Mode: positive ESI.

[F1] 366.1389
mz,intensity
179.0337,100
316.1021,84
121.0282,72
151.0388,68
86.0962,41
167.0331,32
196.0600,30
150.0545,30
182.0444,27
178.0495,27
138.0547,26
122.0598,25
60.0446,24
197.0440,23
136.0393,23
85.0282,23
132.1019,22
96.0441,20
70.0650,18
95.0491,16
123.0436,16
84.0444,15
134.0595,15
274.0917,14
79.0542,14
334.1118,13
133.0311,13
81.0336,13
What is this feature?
Tentatively N-acetyl-9-O-acetyl-2-O-methyl-alpha-neuraminic acid, COC1(C(=O)O)CC(O)C(NC(C)=O)C(C(O)C(O)COC(C)=O)O1 or a related isomer (C14H23NO10, [M+H]+). Class: Organooxygen compounds. (p = 0.52). RT = 1.3 min.
Candidates for C14H23NO10 [M+H]+, with the chance of each: N-acetyl-9-O-acetyl-2-O-methyl-alpha-neuraminic acid, COC1(C(=O)O)CC(O)C(NC(C)=O)C(C(O)C(O)COC(C)=O)O1, p=0.39 | COC(COC(C)=O)C(O)C1OC(O)(C(=O)O)CC(O)C1NC(C)=O, p=0.06 | COC1(C(=O)O)CC(OC(C)=O)C(NC(C)=O)C(C(O)C(O)CO)O1, p=0.04 | COC(CO)C(O)C1OC(O)(C(=O)O)CC(OC(C)=O)C1NC(C)=O, p=0.03 | COC(C(O)C(C)=O)C(O)C1OC(O)(C(=O)O)CC(O)C1NC(C)=O, p=0.03 | not listed, p=0.45

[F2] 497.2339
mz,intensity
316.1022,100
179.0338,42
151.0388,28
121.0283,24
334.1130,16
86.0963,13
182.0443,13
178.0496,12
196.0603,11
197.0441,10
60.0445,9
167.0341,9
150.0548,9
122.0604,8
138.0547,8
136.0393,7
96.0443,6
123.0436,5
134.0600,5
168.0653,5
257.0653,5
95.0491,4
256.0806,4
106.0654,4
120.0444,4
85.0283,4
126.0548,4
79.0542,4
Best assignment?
Small ions: 122.0604 C7H8NO+, 86.0963 C5H12N+, 60.0445 C2H6NO+. RT = 1.3 min

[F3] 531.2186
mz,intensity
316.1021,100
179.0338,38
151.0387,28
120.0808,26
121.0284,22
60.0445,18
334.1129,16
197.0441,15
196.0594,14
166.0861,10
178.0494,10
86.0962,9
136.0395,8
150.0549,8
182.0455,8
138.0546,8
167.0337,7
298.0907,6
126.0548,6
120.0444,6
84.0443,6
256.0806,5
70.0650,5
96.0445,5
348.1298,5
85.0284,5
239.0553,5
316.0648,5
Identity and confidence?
Candidate ion formulas, none certain: C23H35N2O12+ (96% of fragment height). Small ions: 120.0808 C8H10N+, 86.0962 C5H12N+, 60.0445 C2H6NO+. RT = 1.4 min

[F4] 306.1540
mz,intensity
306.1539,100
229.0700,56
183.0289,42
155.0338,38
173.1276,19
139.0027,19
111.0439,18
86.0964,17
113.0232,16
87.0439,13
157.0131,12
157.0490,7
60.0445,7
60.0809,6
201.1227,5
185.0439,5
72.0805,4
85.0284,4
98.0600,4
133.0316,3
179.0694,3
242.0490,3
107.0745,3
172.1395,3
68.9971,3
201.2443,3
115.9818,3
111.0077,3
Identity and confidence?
Tentative composition C13H24NO7+. (p = 0.71). RT = 1.6 min

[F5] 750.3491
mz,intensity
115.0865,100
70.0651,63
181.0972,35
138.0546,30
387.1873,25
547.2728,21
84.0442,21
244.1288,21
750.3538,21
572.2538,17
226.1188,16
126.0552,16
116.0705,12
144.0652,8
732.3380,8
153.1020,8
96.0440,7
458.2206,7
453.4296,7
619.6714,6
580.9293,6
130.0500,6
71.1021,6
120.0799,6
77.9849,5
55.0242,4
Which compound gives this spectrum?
Candidate ion formulas, none certain: C29H56N3O19+ (91% of fragment height). Small ions: 138.0546 C7H8NO2+, 115.0865 C5H11N2O+, 70.0651 C4H8N+. RT = 1.6 min

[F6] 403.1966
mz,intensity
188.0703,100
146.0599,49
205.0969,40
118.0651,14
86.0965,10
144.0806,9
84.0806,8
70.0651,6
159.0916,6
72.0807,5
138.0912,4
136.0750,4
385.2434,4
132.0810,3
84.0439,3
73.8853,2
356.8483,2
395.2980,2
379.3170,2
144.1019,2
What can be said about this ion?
Small ions: 144.0806 C10H10N+, 118.0651 C8H8N+, 86.0965 C5H12N+. RT = 2.8 min

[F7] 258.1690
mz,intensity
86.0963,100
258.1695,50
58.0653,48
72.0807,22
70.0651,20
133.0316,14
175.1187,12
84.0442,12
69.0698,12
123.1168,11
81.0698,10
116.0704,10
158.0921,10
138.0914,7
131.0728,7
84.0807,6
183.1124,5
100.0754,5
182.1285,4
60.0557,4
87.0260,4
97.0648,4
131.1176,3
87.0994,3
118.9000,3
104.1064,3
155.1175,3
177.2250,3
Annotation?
Tentative composition C13H24NO4+. This scan alone may not settle the call. (p = 0.63). RT = 3.0 min.
Candidates for C13H23NO4 [M+H]+, with the chance of each: 4-oxo-4-(2,2,6,6-tetramethylpiperidin-4-yl)oxybutanoic acid, CC1(C)CC(OC(=O)CCC(=O)O)CC(C)(C)N1, p=0.21 | COC(=O)CC(=O)OC1CC(C)(C)NC(C)(C)C1, p=0.04 | not listed, p=0.75

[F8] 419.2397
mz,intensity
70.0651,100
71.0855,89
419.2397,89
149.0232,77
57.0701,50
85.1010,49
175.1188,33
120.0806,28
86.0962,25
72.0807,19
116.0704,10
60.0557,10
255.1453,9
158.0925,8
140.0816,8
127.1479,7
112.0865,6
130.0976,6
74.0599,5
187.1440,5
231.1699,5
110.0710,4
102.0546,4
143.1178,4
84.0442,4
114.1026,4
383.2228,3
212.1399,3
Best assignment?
Tentative composition C20H31N6O4+. This ion alone may not settle the call. (p = 0.86). RT = 3.1 min

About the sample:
Organism: Mus musculus
Acquired on: Q Exactive
Study: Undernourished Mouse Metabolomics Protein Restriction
